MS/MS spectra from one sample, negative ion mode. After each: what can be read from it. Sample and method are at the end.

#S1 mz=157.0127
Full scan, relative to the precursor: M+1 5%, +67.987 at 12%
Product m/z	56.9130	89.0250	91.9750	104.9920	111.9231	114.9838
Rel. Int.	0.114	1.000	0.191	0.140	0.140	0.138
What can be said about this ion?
Best ion formula, uncertain: C5H2N4NaO-. Another ion of the same compound would help confirm this. Some main peaks are unassigned, so the spectrum may be mixed. RT = 13.6 min CE 53.

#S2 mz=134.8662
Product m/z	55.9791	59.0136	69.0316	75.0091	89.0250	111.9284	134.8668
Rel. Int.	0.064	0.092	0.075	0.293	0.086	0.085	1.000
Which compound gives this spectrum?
No annotation. RT = 13.6 min CE 53.

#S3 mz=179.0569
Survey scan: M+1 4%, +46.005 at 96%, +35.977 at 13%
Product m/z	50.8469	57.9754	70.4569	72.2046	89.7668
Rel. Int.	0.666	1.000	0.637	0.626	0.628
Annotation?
Best ion formula, uncertain: C7H7N4O2-. A better scan would help confirm this. Some main peaks are unassigned, so the spectrum may be mixed. RT = 13.4 min CE 53.

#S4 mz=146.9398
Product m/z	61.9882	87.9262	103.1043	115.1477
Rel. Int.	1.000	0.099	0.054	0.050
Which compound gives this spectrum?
Likely inorganic or metal-containing ion. A better scan would help confirm this. Confidence 0.78. The spectrum may be mixed. RT = 13.5 min CE 53.

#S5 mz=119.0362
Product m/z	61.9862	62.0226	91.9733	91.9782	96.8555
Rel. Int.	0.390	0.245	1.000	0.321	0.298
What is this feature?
Best ion formula, uncertain: C5H3N4-. Some main peaks are unassigned, so the spectrum may be mixed. The spectrum may be mixed. RT = 13.6 min CE 53.

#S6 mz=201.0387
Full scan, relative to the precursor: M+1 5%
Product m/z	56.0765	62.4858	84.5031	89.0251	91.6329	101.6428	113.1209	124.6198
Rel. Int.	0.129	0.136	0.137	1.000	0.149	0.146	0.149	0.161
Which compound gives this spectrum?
Best ion formula, uncertain: C7H6N4NaO2-. Another ion of the same compound would help confirm this. Some main peaks are unassigned, so the spectrum may be mixed. RT = 13.6 min CE 53.

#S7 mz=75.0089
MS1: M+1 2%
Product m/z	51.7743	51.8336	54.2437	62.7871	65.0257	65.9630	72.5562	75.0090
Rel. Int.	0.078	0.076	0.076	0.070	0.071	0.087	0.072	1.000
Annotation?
The ion is C2H3O3-. A better scan would help confirm this. RT = 13.5 min CE 53.

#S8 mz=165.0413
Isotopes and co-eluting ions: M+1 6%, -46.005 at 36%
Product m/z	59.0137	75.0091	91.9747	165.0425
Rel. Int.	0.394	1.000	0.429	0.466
label	C2H3O2-	C2H3O3- loss of C3H6O3	-	C5H9O6- precursor
Which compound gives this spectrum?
Best ion formula, uncertain: C5H9O6-. Confidence 0.81. RT = 13.4 min CE 53.

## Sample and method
Sample origin: Rattus norvegicus
Mass spectrometer: Thermo Q Exactive Orbitrap
Preparation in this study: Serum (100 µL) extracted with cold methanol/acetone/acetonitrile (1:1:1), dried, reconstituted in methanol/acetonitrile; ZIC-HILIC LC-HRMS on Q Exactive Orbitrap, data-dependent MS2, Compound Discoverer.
Material: serum
Time: 3 weeks treatment
Health: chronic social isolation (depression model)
Treatment: vehicle (saline)
Run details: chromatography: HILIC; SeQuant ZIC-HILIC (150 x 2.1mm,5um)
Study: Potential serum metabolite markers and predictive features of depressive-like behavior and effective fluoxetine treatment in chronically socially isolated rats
